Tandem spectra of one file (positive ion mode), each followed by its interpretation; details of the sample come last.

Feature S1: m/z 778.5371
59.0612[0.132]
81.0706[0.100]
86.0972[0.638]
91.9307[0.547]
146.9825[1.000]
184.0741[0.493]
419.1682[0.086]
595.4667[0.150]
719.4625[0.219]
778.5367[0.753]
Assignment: Precursor loses C3H9N to 719.4625. Fragments: 719.4625 C39H69NaO8P+, 146.9825 C2H5NaO4P+, 86.0972 C5H12N+, 81.0706 C6H9+. C42H78NNaO8P+; most likely C42H78NO8P as [M+Na]+. No structure assigned. Estimated probability 0.83. Observed at 12.0 min.

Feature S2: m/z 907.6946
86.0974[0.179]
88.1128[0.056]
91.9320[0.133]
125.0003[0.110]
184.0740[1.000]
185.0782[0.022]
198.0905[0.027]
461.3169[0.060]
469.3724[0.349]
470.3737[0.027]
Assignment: Fragments with one fitting formula: 88.1128 C5H14N+, 86.0974 C5H12N+. Observed at 10.0 min.

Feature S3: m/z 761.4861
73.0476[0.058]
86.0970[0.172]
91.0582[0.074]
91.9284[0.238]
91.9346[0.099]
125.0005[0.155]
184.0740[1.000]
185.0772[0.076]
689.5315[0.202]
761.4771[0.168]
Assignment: Fragments with one fitting formula: 86.0970 C5H12N+. Observed at 10.5 min.

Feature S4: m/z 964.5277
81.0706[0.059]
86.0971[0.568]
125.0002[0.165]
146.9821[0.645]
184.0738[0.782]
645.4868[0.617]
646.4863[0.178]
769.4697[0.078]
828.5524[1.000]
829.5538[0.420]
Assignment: Fragments with one fitting formula: 86.0971 C5H12N+, 81.0706 C6H9+. Observed at 12.0 min.

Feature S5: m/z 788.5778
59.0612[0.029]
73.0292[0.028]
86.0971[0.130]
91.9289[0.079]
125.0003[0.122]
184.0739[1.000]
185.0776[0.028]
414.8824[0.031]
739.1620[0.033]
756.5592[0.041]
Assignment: Peaks explained: 184.0739 C5H15NO4P+, 125.0003 C2H6O4P+, 86.0971 C5H12N+. Tentative composition C43H83NO9P+. Observed at 10.5 min.

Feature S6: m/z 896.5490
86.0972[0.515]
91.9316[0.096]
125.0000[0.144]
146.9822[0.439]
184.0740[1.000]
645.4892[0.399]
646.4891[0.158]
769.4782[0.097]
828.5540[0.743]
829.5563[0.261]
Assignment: Fragments with one fitting formula: 86.0972 C5H12N+. Observed at 11.9 min.

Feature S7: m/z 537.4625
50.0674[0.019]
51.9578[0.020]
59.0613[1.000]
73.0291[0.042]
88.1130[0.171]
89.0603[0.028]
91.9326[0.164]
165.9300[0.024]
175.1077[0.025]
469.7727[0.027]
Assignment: Ranked ion formulas (unconfirmed): C32H61N2O4+ (score 0.61, explains 66%). Assuming C32H61N2O4+: main product ions: 88.1130 C5H14N+, 73.0291 C3H5O2+, 59.0613 C2H7N2+. Observed at 11.8 min.

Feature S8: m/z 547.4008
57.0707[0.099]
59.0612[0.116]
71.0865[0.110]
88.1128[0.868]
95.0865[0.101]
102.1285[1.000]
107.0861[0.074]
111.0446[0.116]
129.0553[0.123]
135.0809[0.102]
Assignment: Tentative composition C33H55O6+. This spectrum alone may not be enough to confirm it. Some main peaks are unassigned, so the spectrum may be mixed. Observed at 10.4 min.

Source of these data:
Organism or sample type: Homo sapiens
Mass spectrometer: Q-Exactive
Preparation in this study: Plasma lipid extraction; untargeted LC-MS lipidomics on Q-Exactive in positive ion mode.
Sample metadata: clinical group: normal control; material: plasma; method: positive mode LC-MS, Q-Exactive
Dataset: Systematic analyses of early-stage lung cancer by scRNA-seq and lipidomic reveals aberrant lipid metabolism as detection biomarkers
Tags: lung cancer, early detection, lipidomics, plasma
